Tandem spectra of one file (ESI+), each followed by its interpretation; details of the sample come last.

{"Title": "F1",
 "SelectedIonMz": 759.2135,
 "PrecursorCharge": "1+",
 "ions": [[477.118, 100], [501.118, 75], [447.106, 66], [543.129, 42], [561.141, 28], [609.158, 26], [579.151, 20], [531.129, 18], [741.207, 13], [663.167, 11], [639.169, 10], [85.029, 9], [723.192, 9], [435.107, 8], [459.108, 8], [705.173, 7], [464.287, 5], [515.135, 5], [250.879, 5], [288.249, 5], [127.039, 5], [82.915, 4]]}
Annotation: Tentative composition C36H39O18+. Estimated probability 0.75. Observed at 299 s.
Fragment ions: 85.029 C4H5O2+; 127.039 C6H7O3+; 435.107 C24H19O8+; 447.106 C25H19O8+; 459.108 C26H19O8+; 477.118 C26H21O9+; 501.118 C28H21O9+; 515.135 C29H23O9+; 531.129 C29H23O10+; 561.141 C30H25O11+; 579.151 C30H27O12+; 609.158 C31H29O13+; 639.169 C32H31O14+; 723.192 C36H35O16+ (loss of 2 H2O)
Ranked candidates for C36H38O18 [M+H]+: COc1cc(O)c(-c2c(C)cc(O)c3c2C(=O)c2cccc(OC4OC(COC5OC(CO)C(O)C(O)C5O)C(O)C(O)C4O)c2C3=O)c(O)c1C(C)=O: 16%; something else: 84%

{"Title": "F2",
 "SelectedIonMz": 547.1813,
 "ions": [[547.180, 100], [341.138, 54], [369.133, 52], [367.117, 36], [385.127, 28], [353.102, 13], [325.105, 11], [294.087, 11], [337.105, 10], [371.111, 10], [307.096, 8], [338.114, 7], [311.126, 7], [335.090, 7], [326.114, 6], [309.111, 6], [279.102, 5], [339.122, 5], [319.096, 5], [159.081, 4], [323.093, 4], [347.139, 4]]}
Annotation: Tentative composition C27H31O12+. Estimated probability 0.78. Observed at 317 s.
Fragment ions: 159.081 C11H11O+; 279.102 C18H15O3+; 307.096 C19H15O4+; 309.111 C19H17O4+; 311.126 C19H19O4+; 319.096 C20H15O4+; 323.093 C19H15O5+; 326.114 C19H18O5+•; 335.090 C20H15O5+; 338.114 C20H18O5+•; 339.122 C20H19O5+; 341.138 C20H21O5+; 353.102 C20H17O6+; 367.117 C21H19O6+; 369.133 C21H21O6+; 371.111 C20H19O7+; 385.127 C21H21O7+; 547.180 C27H31O12+ precursor

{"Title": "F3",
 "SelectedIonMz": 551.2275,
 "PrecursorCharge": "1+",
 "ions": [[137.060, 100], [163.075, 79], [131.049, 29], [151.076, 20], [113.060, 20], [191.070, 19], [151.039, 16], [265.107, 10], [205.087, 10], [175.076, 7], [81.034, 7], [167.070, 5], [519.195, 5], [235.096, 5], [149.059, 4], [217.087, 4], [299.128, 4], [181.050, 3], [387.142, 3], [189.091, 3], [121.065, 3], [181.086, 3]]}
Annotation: Tentative composition C31H35O9+. Estimated probability 0.51. Observed at 308 s.
Fragment ions: 81.034 C5H5O+; 113.060 C6H9O2+; 131.049 C9H7O+; 137.060 C8H9O2+; 151.039 C8H7O3+; 151.076 C9H11O2+; 163.075 C10H11O2+; 167.070 C9H11O3+; 175.076 C11H11O2+; 191.070 C11H11O3+; 205.087 C12H13O3+; 235.096 C13H15O4+; 265.107 C14H17O5+

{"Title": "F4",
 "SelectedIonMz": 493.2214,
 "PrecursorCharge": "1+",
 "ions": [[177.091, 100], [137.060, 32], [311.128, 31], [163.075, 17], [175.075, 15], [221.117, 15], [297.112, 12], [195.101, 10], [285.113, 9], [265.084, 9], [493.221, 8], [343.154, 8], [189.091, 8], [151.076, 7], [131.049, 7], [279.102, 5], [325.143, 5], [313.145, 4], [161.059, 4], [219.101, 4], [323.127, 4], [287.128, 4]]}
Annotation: Tentative composition C29H33O7+. Estimated probability 0.65. Observed at 311 s.
Fragment ions: 131.049 C9H7O+; 137.060 C8H9O2+; 151.076 C9H11O2+; 163.075 C10H11O2+; 175.075 C11H11O2+; 177.091 C11H13O2+; 189.091 C12H13O2+; 195.101 C11H15O3+; 221.117 C13H17O3+; 279.102 C18H15O3+; 285.113 C17H17O4+; 297.112 C18H17O4+; 311.128 C19H19O4+; 313.145 C19H21O4+; 325.143 C20H21O4+; 343.154 C20H23O5+; 493.221 C29H33O7+ precursor

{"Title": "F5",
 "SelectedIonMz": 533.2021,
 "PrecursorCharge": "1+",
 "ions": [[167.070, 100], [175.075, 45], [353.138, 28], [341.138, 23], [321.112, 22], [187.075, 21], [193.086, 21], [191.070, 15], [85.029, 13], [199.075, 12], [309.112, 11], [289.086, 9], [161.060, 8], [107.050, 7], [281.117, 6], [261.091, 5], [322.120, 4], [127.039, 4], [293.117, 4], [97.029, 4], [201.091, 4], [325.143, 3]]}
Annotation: Tentatively COc1cc(C2Oc3c(OC)cc(C=CCO)cc3C2COC2OC(CO)C(O)C(O)C2O)cc(OC)c1O or a related isomer (C27H34O12, [M+H-H2O]+). Estimated probability 0.52. Observed at 280 s.
Fragment ions: 85.029 C4H5O2+; 107.050 C7H7O+; 127.039 C6H7O3+; 161.060 C10H9O2+; 167.070 C9H11O3+; 175.075 C11H11O2+; 187.075 C12H11O2+; 191.070 C11H11O3+; 193.086 C11H13O3+; 199.075 C13H11O2+; 261.091 C18H13O2+; 281.117 C18H17O3+; 289.086 C19H13O3+; 309.112 C19H17O4+; 321.112 C20H17O4+; 341.138 C20H21O5+; 353.138 C21H21O5+

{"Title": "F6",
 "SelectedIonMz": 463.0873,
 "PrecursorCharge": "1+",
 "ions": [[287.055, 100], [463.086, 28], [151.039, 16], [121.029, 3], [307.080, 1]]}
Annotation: Likely formula C21H18O12 ([M+H]+, ion C21H19O12+). Estimated probability 0.70. Observed at 305 s.
Fragment ions: 151.039 C8H7O3+; 287.055 C15H11O6+; 463.086 C21H19O12+ precursor
Ranked candidates for C21H18O12 [M+H]+: Scutellarein-7-glucuronide, O=C(O)C1OC(Oc2cc3oc(-c4ccc(O)cc4)cc(=O)c3c(O)c2O)C(O)C(O)C1O: 30%; O=C(O)C1OC(Oc2c(-c3ccc(O)c(O)c3)oc3cccc(O)c3c2=O)C(O)C(O)C1O: 10%; Kaempferol 3-glucuronide, O=C(O)C1OC(Oc2c(-c3ccc(O)cc3)oc3cc(O)cc(O)c3c2=O)C(O)C(O)C1O: 6%; O=C(O)C1OC(Oc2cc(O)c3c(=O)cc(-c4cccc(O)c4O)oc3c2)C(O)C(O)C1O: 5%; something else: 49%

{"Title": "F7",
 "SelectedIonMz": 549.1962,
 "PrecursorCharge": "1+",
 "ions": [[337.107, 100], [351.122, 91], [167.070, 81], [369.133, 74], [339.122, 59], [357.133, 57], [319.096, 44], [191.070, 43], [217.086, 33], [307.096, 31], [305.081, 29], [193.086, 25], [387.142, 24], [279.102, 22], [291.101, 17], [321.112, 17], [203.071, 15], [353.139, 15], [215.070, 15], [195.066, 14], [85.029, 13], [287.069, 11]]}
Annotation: Tentatively COc1cc(C2Oc3c(OC)cc(C=CC=O)cc3C2COC2OC(CO)C(O)C(O)C2O)cc(OC)c1O or a related isomer (C27H32O12, [M+H]+). Likely class: 2-arylbenzofuran flavonoids. Estimated probability 0.51. Observed at 309 s.
Fragment ions: 85.029 C4H5O2+; 167.070 C9H11O3+; 191.070 C11H11O3+; 193.086 C11H13O3+; 195.066 C10H11O4+; 203.071 C12H11O3+; 215.070 C13H11O3+; 217.086 C13H13O3+; 279.102 C18H15O3+; 291.101 C19H15O3+; 307.096 C19H15O4+; 321.112 C20H17O4+; 337.107 C20H17O5+; 339.122 C20H19O5+; 351.122 C21H19O5+; 353.139 C21H21O5+; 357.133 C20H21O6+; 369.133 C21H21O6+; 387.142 C21H23O7+
Ranked candidates for C27H32O12 [M+H]+: COc1cc(C2Oc3c(OC)cc(C=CC=O)cc3C2COC2OC(CO)C(O)C(O)C2O)cc(OC)c1O: 29%; something else: 71%

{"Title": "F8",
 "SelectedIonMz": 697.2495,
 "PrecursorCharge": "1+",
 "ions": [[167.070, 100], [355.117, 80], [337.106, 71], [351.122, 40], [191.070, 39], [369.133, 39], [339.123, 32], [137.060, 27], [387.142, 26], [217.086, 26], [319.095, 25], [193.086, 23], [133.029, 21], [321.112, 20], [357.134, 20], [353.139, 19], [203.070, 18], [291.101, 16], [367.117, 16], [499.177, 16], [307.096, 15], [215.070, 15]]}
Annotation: Tentative formulas, best first: C36H41O14+ (100% of fragment height). Top candidate: [M+H]+ of C36H40O14. Assuming C36H41O14+: peaks explained: 499.177 C30H27O7+, 387.142 C21H23O7+, 369.133 C21H21O6+, 367.117 C21H19O6+, 357.134 C20H21O6+, 355.117 C20H19O6+, 353.139 C21H21O5+, 351.122 C21H19O5+, 339.123 C20H19O5+, 337.106 C20H17O5+, 321.112 C20H17O4+, 319.095 C20H15O4+, 307.096 C19H15O4+, 291.101 C19H15O3+, 217.086 C13H13O3+, 215.070 C13H11O3+, 203.070 C12H11O3+, 193.086 C11H13O3+, 191.070 C11H11O3+, 167.070 C9H11O3+, 137.060 C8H9O2+, 133.029 C8H5O2+. Observed at 309 s.

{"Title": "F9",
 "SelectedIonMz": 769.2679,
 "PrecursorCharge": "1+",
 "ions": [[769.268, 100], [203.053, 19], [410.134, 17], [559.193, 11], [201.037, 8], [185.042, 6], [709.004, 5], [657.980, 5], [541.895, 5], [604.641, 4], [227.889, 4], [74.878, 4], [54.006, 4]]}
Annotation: Likely formula C37H46O16 ([M+Na]+, ion C37H46NaO16+). Estimated probability 0.89. Observed at 315 s.
Fragment ions: 185.042 C6H10NaO5+; 201.037 C6H10NaO6+; 203.053 C6H12NaO6+; 559.193 C30H32NaO9+; 769.268 C37H46NaO16+ precursor

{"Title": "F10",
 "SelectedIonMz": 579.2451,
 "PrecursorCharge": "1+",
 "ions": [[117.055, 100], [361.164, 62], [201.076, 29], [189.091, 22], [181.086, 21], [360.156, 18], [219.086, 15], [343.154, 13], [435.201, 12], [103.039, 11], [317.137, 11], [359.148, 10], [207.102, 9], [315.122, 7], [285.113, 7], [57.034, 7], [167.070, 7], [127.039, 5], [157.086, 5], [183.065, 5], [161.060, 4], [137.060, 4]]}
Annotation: Tentative composition C29H39O12+. Estimated probability 0.63. Observed at 314 s.
Fragment ions: 57.034 C3H5O+; 103.039 C4H7O3+; 117.055 C5H9O3+; 127.039 C6H7O3+; 157.086 C8H13O3+; 161.060 C10H9O2+; 167.070 C9H11O3+; 181.086 C10H13O3+; 183.065 C9H11O4+; 189.091 C12H13O2+; 201.076 C9H13O5+; 207.102 C12H15O3+; 219.086 C9H15O6+; 285.113 C17H17O4+; 315.122 C18H19O5+; 317.137 C18H21O5+; 343.154 C20H23O5+; 359.148 C20H23O6+; 360.156 C20H24O6+•; 361.164 C20H25O6+; 435.201 C23H31O8+

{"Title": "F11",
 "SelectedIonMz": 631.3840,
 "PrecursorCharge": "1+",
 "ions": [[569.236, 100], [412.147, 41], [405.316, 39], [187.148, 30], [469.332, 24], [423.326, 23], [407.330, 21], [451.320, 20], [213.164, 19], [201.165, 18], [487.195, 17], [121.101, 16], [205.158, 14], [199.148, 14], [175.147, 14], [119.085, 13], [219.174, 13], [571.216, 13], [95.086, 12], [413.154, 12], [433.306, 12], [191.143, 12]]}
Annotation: Tentative composition C36H55O9+. Estimated probability 0.83. Observed at 314 s.
Fragment ions: 95.086 C7H11+; 119.085 C9H11+; 121.101 C9H13+; 175.147 C13H19+; 187.148 C14H19+; 191.143 C13H19O+; 199.148 C15H19+; 201.165 C15H21+; 205.158 C14H21O+; 213.164 C16H21+; 219.174 C15H23O+; 405.316 C29H41O+; 407.330 C29H43O+; 423.326 C29H43O2+; 451.320 C30H43O3+; 469.332 C30H45O4+

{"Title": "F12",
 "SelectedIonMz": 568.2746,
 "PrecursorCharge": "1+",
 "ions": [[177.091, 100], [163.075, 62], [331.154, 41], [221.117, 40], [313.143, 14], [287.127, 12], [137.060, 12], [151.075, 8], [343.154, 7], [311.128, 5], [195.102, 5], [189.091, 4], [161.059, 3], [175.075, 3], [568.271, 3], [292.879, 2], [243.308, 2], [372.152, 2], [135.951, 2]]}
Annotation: Tentative composition C28H42NO11+. Estimated probability 0.63. Observed at 283 s.
Fragment ions: 137.060 C8H9O2+; 151.075 C9H11O2+; 163.075 C10H11O2+; 177.091 C11H13O2+; 195.102 C11H15O3+; 221.117 C13H17O3+; 287.127 C17H19O4+; 311.128 C19H19O4+; 313.143 C19H21O4+; 331.154 C19H23O5+; 343.154 C20H23O5+; 568.271 C28H42NO11+ precursor

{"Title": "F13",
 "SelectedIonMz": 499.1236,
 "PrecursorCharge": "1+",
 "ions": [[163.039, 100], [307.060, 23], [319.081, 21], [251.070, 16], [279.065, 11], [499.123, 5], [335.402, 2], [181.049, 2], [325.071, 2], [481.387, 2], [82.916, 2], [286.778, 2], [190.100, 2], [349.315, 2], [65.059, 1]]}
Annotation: The ion is C25H23O11+. Estimated probability 1.00. Observed at 285 s.
Fragment ions: 163.039 C9H7O3+; 251.070 C16H11O3+; 279.065 C17H11O4+; 307.060 C18H11O5+; 319.081 C16H15O7+; 499.123 C25H23O11+ precursor
Ranked candidates: Isochlorogenic acid A, O=C(C=Cc1ccc(O)c(O)c1)OC1CC(O)(C(=O)O)CC(OC(=O)C=Cc2ccc(O)c(O)c2)C1O as [M+H-H2O]+: 22%; Cynarin, O=C(C=Cc1ccc(O)c(O)c1)OC1CC(OC(=O)C=Cc2ccc(O)c(O)c2)(C(=O)O)CC(O)C1O as [M+H-H2O]+: 15%; O=C(C=Cc1ccc(O)c(O)c1)OC1C=C(C(=O)O)CC(OC(=O)C=Cc2ccc(O)c(O)c2)C1O as [M+H]+: 10%; 3,4-Dicaffeoyl-1,5-quinolactone, O=C(C=Cc1ccc(O)c(O)c1)OC1CC2(O)CC(OC2=O)C1OC(=O)C=Cc1ccc(O)c(O)c1 as [M+H]+: 10%; O=C(C=Cc1ccc(O)c(O)c1)OC1CC(C(=O)O)=CC(O)C1OC(=O)C=Cc1ccc(O)c(O)c1 as [M+H]+ (in silico): 4%; something else: 39%

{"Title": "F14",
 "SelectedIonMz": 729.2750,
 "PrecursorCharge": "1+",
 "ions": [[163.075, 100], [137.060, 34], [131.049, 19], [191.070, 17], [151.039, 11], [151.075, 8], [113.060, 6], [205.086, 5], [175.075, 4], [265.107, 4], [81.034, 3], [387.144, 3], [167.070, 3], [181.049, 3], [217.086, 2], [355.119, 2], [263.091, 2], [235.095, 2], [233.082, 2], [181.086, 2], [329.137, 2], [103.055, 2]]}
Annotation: Tentative composition C37H45O15+. Estimated probability 0.65. Observed at 306 s.
Fragment ions: 113.060 C6H9O2+; 131.049 C9H7O+; 137.060 C8H9O2+; 151.039 C8H7O3+; 151.075 C9H11O2+; 163.075 C10H11O2+; 191.070 C11H11O3+; 205.086 C12H13O3+

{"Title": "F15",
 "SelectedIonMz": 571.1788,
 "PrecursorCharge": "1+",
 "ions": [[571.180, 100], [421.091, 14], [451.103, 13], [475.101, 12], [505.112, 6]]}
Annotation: Tentative composition C27H32NaO12+. Estimated probability 0.89. Observed at 305 s.
Fragment ions: 421.091 C21H18NaO8+; 571.180 C27H32NaO12+ precursor

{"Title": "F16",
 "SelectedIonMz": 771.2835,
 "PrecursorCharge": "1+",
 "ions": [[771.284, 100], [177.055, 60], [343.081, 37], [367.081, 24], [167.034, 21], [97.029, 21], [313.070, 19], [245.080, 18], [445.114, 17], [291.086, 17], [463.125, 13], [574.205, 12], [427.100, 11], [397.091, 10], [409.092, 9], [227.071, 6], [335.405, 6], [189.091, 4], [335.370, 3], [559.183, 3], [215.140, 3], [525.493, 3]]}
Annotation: Tentative composition C37H48NaO16+. A better scan would help confirm this. Estimated probability 0.73. Observed at 289 s.
Fragment ions: 97.029 C5H5O2+; 167.034 C8H7O4+; 177.055 C10H9O3+; 189.091 C12H13O2+; 215.140 C13H20NaO+; 227.071 C14H11O3+; 245.080 C14H13O4+; 291.086 C15H15O6+; 313.070 C17H13O6+; 427.100 C20H20NaO9+; 445.114 C22H21O10+; 463.125 C22H23O11+; 559.183 C28H31O12+; 771.284 C37H48NaO16+ precursor

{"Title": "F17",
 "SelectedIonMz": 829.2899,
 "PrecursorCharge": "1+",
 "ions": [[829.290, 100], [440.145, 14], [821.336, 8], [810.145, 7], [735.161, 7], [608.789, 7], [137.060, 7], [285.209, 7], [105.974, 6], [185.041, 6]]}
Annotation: The ion is C39H50NaO18+. A better scan would help confirm this. Observed at 300 s.

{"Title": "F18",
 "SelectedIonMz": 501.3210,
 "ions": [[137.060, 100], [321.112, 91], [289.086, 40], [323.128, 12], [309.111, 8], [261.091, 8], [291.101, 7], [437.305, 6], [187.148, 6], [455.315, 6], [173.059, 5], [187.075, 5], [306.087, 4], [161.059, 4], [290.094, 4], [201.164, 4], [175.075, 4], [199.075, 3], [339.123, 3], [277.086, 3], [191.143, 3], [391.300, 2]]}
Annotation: The ion is C30H45O6+. Much of the strong signal is not assigned to this ion. Observed at 306 s.

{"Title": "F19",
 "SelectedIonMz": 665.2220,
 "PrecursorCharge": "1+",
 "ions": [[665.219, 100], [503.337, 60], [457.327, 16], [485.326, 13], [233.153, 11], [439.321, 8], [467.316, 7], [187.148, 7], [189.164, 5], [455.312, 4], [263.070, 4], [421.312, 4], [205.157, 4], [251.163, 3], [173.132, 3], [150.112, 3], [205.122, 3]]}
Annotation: Tentative composition C33H38NaO13+. This ion alone may not settle the call. Observed at 314 s.

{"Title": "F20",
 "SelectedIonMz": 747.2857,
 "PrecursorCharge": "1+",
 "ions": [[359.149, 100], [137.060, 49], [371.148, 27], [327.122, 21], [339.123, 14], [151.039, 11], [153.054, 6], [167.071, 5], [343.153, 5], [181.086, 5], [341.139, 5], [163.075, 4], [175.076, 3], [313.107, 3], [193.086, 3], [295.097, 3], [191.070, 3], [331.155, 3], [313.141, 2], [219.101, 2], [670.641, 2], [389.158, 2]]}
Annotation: Tentative composition C37H47O16+. Estimated probability 0.73. Observed at 306 s.
Fragment ions: 137.060 C8H9O2+; 151.039 C8H7O3+; 153.054 C8H9O3+; 163.075 C10H11O2+; 167.071 C9H11O3+; 181.086 C10H13O3+; 327.122 C19H19O5+; 339.123 C20H19O5+; 341.139 C20H21O5+; 343.153 C20H23O5+; 359.149 C20H23O6+; 371.148 C21H23O6+

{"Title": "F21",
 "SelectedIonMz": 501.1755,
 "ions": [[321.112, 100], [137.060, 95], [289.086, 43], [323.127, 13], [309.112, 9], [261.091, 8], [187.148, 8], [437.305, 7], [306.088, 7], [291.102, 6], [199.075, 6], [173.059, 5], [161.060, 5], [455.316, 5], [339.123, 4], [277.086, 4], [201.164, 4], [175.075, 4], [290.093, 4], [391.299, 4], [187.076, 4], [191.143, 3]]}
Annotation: Tentative composition C26H29O10+. A better scan would help confirm this. Estimated probability 0.81. Observed at 305 s.
Fragment ions: 137.060 C8H9O2+; 161.060 C10H9O2+; 173.059 C11H9O2+; 175.075 C11H11O2+; 187.148 C14H19+; 199.075 C13H11O2+; 201.164 C15H21+; 261.091 C18H13O2+; 277.086 C18H13O3+; 289.086 C19H13O3+; 291.102 C19H15O3+; 309.112 C19H17O4+; 321.112 C20H17O4+; 323.127 C20H19O4+; 339.123 C20H19O5+

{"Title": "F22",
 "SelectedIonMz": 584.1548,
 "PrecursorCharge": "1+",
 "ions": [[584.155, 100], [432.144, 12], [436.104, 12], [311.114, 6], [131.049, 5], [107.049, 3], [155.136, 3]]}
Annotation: Tentative formulas, best first: C32H26NO10+ (89% of fragment height). Observed at 311 s.

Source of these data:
Organism: Vitex agnus-castus
Instrument: Orbitrap Fusion
Setting: botanical garden, adult live plants
Material: stem
Project: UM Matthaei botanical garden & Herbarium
Tags: Plant peptides
Accession: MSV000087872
